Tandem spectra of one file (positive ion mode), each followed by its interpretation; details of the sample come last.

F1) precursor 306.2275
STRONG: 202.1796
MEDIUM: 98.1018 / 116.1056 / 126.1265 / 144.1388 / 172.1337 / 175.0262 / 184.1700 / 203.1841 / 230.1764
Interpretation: Best ion formula, uncertain: C15H32NO5+. Retention 3.8 min.
Fragment ions: 144.1388 C8H18NO+ | 172.1337 C9H18NO2+ | 184.1700 C11H22NO+ | 202.1796 C11H24NO2+

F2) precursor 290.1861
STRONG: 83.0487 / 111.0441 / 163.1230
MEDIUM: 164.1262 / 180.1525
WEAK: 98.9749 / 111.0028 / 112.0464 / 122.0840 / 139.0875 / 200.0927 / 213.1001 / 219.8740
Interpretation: By mass alone: 163.1230 C10H15N2+, 111.0441 C6H7O2+, 83.0487 C5H7O+. Formula candidates: C16H24N3O2+ 0.41. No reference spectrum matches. Retention 3.3 min.

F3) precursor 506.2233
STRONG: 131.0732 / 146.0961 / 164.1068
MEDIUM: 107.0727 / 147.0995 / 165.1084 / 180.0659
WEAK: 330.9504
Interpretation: By mass alone: 164.1068 C10H14NO+, 146.0961 C10H12N+. No formula scored well. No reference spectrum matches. Retention 3.3 min.

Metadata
Source given for the study: food metagenome
Mass spectrometer: maXis
Preparation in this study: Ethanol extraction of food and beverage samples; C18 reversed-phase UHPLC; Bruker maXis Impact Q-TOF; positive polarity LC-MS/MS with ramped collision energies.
Method: C18 RP-UHPLC, Bruker maXis Impact Q-TOF, positive mode LC-MS/MS
Extract: ethanol
Material: food and beverage
Data set: Global Foodomics dataset 3500
